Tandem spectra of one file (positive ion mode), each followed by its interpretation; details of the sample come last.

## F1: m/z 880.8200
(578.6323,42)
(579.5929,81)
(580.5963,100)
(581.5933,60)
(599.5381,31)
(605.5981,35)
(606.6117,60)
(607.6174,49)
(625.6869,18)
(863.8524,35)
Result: Best ion formula, uncertain: C55H108NO6+. The selected precursor is its M+2 isotope peak. tR 71.0 min.

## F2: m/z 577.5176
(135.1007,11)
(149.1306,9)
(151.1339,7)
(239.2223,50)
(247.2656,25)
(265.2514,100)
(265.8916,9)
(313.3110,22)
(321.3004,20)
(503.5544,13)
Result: Best ion formula, uncertain: C37H69O4+. (p = 0.84). tR 70.8 min.
Peak assignments: 135.1007: C6H15O3+; 265.2514: C18H33O+; 313.3110: C20H41O2+

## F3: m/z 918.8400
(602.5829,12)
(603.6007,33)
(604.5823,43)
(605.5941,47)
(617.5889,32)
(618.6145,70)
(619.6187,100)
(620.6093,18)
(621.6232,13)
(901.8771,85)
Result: Best ion formula, uncertain: C58H110NO6+. The selected precursor is its M+2 isotope peak. tR 71.4 min.

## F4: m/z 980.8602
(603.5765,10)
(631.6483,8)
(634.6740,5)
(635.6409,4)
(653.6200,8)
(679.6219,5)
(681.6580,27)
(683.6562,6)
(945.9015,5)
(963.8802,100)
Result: Best ion formula, uncertain: C63H114NO6+. Much of the strong signal is not assigned to this ion. tR 71.4 min.

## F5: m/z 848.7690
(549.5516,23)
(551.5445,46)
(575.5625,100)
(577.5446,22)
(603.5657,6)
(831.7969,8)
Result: Best ion formula, uncertain: C53H102NO6+. A better scan would help confirm this. (p = 0.79). tR 70.3 min.

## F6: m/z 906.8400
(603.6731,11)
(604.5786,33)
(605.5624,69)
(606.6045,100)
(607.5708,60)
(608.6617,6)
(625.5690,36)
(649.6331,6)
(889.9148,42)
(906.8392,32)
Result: Best ion formula, uncertain: C57H110NO6+. The selected precursor is its M+2 isotope peak. tR 71.0 min.

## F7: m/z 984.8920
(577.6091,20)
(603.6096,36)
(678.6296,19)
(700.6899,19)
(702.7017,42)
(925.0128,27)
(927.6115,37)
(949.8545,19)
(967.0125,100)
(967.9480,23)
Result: Best ion formula, uncertain: C63H118NO6+. tR 71.1 min.

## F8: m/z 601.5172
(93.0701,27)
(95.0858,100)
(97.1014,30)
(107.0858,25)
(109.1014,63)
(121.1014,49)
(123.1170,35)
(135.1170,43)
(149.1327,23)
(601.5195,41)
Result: Ion C39H69O4+, likely [M+H-H2O]+ of C39H70O5; structure open. (p = 0.85). tR 70.3 min.
Peak assignments: 93.0701: C7H9+; 95.0858: C7H11+; 97.1014: C7H13+; 107.0858: C8H11+; 109.1014: C8H13+; 121.1014: C9H13+; 123.1170: C9H15+; 135.1170: C10H15+; 149.1327: C11H17+; 601.5195: C39H69O4+ precursor

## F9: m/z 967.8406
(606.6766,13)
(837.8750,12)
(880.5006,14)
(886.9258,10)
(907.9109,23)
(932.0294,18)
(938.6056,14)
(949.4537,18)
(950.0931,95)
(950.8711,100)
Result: Best ion formula, uncertain: C61H111N2O6+. This ion alone may not settle the call. tR 70.7 min.

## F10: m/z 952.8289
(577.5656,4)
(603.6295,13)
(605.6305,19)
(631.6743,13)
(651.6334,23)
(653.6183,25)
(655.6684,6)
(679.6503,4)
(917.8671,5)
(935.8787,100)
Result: Composition C61H110NO6+; not identified further. A better scan would help confirm this. Much of the strong signal is not assigned to this ion. tR 70.9 min.

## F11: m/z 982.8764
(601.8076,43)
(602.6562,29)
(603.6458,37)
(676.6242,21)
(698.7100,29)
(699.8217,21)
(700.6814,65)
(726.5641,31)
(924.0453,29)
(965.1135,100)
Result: Best ion formula, uncertain: C63H116NO6+. tR 70.3 min.

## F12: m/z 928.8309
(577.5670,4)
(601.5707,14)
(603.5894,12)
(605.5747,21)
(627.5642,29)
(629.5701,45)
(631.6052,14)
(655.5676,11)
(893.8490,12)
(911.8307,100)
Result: Best ion formula, uncertain: C59H110NO6+. (p = 0.74). tR 71.3 min.
Peak assignments: 629.5701: C38H77O6+; 631.6052: C42H79O3+; 655.5676: C43H75O4+; 911.8307: C59H109NO5+•

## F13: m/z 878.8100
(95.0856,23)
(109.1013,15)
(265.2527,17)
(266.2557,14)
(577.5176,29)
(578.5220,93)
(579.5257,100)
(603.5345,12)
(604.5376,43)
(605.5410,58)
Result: Best ion formula, uncertain: C55H106NO6+. The selected precursor is its M+2 isotope peak. tR 70.8 min.

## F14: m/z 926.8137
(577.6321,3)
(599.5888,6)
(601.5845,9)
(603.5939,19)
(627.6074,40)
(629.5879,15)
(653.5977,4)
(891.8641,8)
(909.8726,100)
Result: Best ion formula, uncertain: C59H108NO6+. Much of the strong signal is not assigned to this ion. tR 70.5 min.

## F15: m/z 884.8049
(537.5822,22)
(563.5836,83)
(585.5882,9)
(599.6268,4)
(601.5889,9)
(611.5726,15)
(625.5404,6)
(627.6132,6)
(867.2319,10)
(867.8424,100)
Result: Best ion formula, uncertain: C57H106NO5+. A better scan would help confirm this. tR 71.3 min.

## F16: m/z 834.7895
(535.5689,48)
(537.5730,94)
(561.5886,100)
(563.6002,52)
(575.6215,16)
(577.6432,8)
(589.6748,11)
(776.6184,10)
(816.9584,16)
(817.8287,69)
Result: Composition C53H104NO5+; not identified further. A better scan would help confirm this. tR 71.5 min.

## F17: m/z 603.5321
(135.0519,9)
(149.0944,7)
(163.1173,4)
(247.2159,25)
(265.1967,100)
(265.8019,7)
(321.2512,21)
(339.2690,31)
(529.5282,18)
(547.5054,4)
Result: Best ion formula, uncertain: C39H71O4+. A better scan would help confirm this. tR 71.0 min.

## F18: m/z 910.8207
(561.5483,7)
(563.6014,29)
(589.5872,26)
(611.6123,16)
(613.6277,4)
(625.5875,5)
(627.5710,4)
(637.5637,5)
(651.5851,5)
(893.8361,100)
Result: Best ion formula, uncertain: C59H108NO5+. A better scan would help confirm this. Much of the strong signal is not assigned to this ion. tR 71.3 min.

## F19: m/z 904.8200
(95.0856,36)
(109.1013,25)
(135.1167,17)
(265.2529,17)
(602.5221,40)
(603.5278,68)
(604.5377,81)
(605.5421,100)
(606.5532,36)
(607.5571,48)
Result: Composition C57H108NO6+; not identified further. The selected precursor is its M+2 isotope peak. tR 71.3 min.

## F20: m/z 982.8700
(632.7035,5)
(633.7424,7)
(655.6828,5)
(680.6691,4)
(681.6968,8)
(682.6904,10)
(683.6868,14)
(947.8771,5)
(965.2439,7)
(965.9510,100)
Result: Best ion formula, uncertain: C63H114NO6+. The selected precursor is its M+2 isotope peak. tR 71.4 min.

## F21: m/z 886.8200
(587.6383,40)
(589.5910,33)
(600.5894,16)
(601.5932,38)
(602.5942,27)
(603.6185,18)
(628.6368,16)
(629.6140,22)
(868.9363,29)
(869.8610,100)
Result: Best ion formula, uncertain: C57H108NO5+. tR 71.5 min.

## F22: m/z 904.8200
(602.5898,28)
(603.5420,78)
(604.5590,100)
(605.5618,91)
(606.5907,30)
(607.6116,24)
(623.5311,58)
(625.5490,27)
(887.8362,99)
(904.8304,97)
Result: Best ion formula, uncertain: C57H108NO6+. The selected precursor is its M+2 isotope peak. tR 70.2 min.

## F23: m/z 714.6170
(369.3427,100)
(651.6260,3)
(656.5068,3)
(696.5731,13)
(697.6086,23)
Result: Best ion formula, uncertain: C49H80NO2+. A better scan would help confirm this. Much of the strong signal is not assigned to this ion. tR 71.2 min.

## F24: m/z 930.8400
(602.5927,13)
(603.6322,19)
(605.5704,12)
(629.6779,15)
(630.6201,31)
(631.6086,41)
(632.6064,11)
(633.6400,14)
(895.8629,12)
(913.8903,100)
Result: Best ion formula, uncertain: C59H110NO6+. The selected precursor is its M+2 isotope peak. tR 71.2 min.

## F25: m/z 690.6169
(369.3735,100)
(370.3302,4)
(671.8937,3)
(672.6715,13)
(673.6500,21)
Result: Probably CE 20:4, C47H76O2, as [M+NH4]+. A better scan would help confirm this. (p = 0.75). tR 71.5 min.
Peak assignments: 369.3735: C24H49O2+

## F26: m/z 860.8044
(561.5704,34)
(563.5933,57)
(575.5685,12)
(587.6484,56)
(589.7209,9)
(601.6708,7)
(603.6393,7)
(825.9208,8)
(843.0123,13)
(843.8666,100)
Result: Best ion formula, uncertain: C55H106NO5+. A better scan would help confirm this. tR 71.5 min.

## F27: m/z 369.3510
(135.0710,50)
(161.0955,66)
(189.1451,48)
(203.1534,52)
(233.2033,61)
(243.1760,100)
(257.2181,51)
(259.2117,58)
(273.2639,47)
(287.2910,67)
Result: Composition C27H45+; not identified further. A better scan would help confirm this. Much of the strong signal is not assigned to this ion. tR 71.3 min.

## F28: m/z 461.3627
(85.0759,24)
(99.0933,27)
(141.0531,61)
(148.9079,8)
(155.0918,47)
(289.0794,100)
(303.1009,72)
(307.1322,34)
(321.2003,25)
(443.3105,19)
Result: Best ion formula, uncertain: C29H49O4+. A better scan would help confirm this. Much of the strong signal is not assigned to this ion. tR 71.5 min.

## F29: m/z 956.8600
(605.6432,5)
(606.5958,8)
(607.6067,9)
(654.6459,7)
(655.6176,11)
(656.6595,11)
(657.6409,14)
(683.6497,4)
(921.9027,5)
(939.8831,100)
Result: Best ion formula, uncertain: C61H114NO6+. Much of the strong signal is not assigned to this ion. tR 71.3 min.

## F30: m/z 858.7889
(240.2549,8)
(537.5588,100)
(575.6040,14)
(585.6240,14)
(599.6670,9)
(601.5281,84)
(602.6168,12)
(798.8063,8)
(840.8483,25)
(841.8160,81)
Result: Best ion formula, uncertain: C55H104NO5+. A better scan would help confirm this. tR 71.4 min.

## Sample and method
Sample origin: Mus musculus
MS platform: LTQ Orbitrap Velos
Preparation in this study: MPLEx chloroform/methanol extraction of homogenized lung; lipid (organic) phase analyzed by LC-MS/MS on LTQ Orbitrap Velos, positive mode.
Time: 4 days
Method: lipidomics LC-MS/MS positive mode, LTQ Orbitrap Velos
Material: lung
Study: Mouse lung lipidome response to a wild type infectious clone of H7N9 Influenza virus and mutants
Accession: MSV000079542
